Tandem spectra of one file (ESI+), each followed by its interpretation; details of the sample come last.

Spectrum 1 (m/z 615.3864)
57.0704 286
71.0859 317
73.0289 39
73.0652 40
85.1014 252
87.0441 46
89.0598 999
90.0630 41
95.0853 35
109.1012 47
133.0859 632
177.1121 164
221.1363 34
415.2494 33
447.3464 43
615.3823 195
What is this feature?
Formula candidates: C31H55N2O10+, score 0.15; C34H56NaO8+, score 0.11; C36H55O8+, score 0.08. Low-mass fragments fit 133.0859 C6H13O3+, 89.0598 C4H9O2+, 85.1014 C6H13+, 71.0859 C5H11+, 57.0704 C4H9+. Commonly read as 133.0859 (polyethylene glycol unit), 89.0598 (polyethylene glycol unit), though other structures fit. RT 4.9 min.

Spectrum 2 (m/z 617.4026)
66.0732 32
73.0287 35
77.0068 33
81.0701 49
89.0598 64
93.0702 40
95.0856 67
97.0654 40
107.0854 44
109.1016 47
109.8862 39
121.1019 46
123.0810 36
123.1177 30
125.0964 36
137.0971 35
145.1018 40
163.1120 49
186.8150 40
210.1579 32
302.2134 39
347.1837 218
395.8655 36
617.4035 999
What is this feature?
Low-mass fragments fit 163.1120 C11H15O+, 145.1018 C11H13+, 125.0964 C8H13O+, 123.1177 C9H15+, 123.0810 C8H11O+, 121.1019 C9H13+, 109.1016 C8H13+, 107.0854 C8H11+, 97.0654 C6H9O+, 95.0856 C7H11+, 93.0702 C7H9+, 89.0598 C4H9O2+, 81.0701 C6H9+, 73.0287 C3H5O2+. Commonly read as 89.0598 (polyethylene glycol unit), though other structures fit. RT 5.0 min.

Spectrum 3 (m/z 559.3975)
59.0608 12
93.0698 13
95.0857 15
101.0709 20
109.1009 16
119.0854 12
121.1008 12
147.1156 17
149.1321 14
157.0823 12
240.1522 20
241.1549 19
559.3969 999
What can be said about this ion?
Tentative composition C32H56NaO6+. This ion alone may not settle the call. Confidence 0.74. RT 5.0 min.
Annotated peaks: 93.0698: C7H9+; 95.0857: C7H11+; 109.1009: C8H13+; 119.0854: C9H11+; 121.1008: C9H13+; 149.1321: C11H17+; 240.1522: C17H20O+•; 559.3969: precursor

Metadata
Source given for the study: environmental samples
Instrument: Q Exactive
Preparation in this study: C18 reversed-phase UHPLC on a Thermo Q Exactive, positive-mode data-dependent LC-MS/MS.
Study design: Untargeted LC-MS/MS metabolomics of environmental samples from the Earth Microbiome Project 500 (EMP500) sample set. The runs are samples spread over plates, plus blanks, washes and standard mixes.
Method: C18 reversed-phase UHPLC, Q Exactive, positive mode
Title: EMP 500 Metabolomics
Keywords: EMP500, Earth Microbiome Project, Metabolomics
